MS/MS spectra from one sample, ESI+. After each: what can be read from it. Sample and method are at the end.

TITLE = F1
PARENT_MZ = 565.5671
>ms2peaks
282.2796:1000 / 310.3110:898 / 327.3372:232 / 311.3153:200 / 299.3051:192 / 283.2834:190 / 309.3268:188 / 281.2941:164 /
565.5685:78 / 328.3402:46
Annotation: Likely N-[2-(hexadecanoylamino)ethyl]octadecanamide, CCCCCCCCCCCCCCCCCC(=O)NCCNC(=O)CCCCCCCCCCCCCCC or a close isomer (C36H72N2O2, [M+H]+). (p = 0.73). It comes off at 613 s.
Peaks: m/z 281.2941 C18H37N2+; m/z 282.2796 C18H36NO+; m/z 299.3051 C18H39N2O+; m/z 309.3268 C20H41N2+; m/z 310.3110 C20H40NO+; m/z 327.3372 C20H43N2O+; m/z 565.5685 precursor
Structure candidates for C36H72N2O2 [M+H]+, most likely first: N-[2-(hexadecanoylamino)ethyl]octadecanamide, CCCCCCCCCCCCCCCCCC(=O)NCCNC(=O)CCCCCCCCCCCCCCC, p=73%; something else, p=27%

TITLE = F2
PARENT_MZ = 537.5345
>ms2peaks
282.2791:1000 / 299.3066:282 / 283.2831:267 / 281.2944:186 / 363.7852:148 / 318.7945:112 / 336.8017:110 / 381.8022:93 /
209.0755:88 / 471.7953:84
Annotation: [M+H]+ of C34H68N2O2; a weak lead is N-[2-(hexadecanoylamino)ethyl]hexadecanamide, CCCCCCCCCCCCCCCC(=O)NCCNC(=O)CCCCCCCCCCCCCCC or something close to it. (p = 0.64). It comes off at 616 s.
Peaks: m/z 281.2944 C18H37N2+; m/z 282.2791 C18H36NO+; m/z 299.3066 C18H39N2O+
Structure candidates for C34H68N2O2 [M+H]+, most likely first: N-[2-(hexadecanoylamino)ethyl]hexadecanamide, CCCCCCCCCCCCCCCC(=O)NCCNC(=O)CCCCCCCCCCCCCCC, p=64%; something else, p=36%

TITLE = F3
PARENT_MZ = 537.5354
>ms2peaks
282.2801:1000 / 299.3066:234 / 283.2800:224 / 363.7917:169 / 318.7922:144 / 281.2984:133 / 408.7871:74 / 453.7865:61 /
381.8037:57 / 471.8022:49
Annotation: [M+H]+ of C34H68N2O2; a weak lead is N-[2-(hexadecanoylamino)ethyl]hexadecanamide, CCCCCCCCCCCCCCCC(=O)NCCNC(=O)CCCCCCCCCCCCCCC or something close to it. (p = 0.65). It comes off at 622 s.
Peaks: m/z 282.2801 C18H36NO+; m/z 299.3066 C18H39N2O+
Structure candidates for C34H68N2O2 [M+H]+, most likely first: N-[2-(hexadecanoylamino)ethyl]hexadecanamide, CCCCCCCCCCCCCCCC(=O)NCCNC(=O)CCCCCCCCCCCCCCC, p=65%; something else, p=35%

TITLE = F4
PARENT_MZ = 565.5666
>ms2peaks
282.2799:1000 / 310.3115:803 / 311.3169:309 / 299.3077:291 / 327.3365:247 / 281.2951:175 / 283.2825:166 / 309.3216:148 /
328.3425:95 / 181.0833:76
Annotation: Likely N-[2-(hexadecanoylamino)ethyl]octadecanamide, CCCCCCCCCCCCCCCCCC(=O)NCCNC(=O)CCCCCCCCCCCCCCC or a close isomer (C36H72N2O2, [M+H]+). (p = 0.73). It comes off at 643 s.
Peaks: m/z 281.2951 C18H37N2+; m/z 282.2799 C18H36NO+; m/z 310.3115 C20H40NO+; m/z 327.3365 C20H43N2O+
Structure candidates for C36H72N2O2 [M+H]+, most likely first: N-[2-(hexadecanoylamino)ethyl]octadecanamide, CCCCCCCCCCCCCCCCCC(=O)NCCNC(=O)CCCCCCCCCCCCCCC, p=73%; something else, p=27%

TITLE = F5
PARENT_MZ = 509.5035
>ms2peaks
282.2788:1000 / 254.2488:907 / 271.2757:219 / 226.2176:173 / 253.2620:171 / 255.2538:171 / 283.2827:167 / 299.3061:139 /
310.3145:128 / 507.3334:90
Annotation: [M+H]+ of C32H64N2O2; a weak lead is N-[2-(tetradecanoylamino)ethyl]hexadecanamide, CCCCCCCCCCCCCCCC(=O)NCCNC(=O)CCCCCCCCCCCCC or something close to it. This scan alone may not settle the call. (p = 0.62). It comes off at 648 s.
Peaks: m/z 254.2488 C16H32NO+; m/z 282.2788 C18H36NO+; m/z 299.3061 C18H39N2O+
Structure candidates for C32H64N2O2 [M+H]+, most likely first: N-[2-(tetradecanoylamino)ethyl]hexadecanamide, CCCCCCCCCCCCCCCC(=O)NCCNC(=O)CCCCCCCCCCCCC, p=62%; something else, p=38%

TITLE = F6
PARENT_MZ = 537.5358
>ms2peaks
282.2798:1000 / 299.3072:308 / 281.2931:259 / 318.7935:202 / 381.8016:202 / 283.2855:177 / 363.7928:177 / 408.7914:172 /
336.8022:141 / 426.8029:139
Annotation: [M+H]+ of C34H68N2O2; a weak lead is N-[2-(hexadecanoylamino)ethyl]hexadecanamide, CCCCCCCCCCCCCCCC(=O)NCCNC(=O)CCCCCCCCCCCCCCC or something close to it. It comes off at 661 s.

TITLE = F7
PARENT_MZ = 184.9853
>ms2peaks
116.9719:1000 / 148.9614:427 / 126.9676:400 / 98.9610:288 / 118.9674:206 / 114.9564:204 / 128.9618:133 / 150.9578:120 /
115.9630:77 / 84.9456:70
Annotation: Likely inorganic or metal-containing ion. (p = 0.80). It comes off at 664 s.

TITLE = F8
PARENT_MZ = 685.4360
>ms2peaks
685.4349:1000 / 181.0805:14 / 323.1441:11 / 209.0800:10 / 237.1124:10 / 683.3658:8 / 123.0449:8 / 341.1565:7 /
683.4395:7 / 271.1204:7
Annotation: Tentative composition C42H63NaO4P+. This scan alone may not settle the call. It comes off at 684 s.

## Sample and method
Source: Acinonyx jubatus
Instrument: maXis
Study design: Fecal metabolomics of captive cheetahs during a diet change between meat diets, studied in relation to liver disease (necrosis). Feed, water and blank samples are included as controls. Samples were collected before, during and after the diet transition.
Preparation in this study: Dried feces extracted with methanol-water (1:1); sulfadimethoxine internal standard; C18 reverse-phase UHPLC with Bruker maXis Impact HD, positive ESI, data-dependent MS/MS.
Method: C18 positive ESI maXis
Material: feces
Time: DAY 6
Treatment: diet change to new meat diet
Health: healthy
Project: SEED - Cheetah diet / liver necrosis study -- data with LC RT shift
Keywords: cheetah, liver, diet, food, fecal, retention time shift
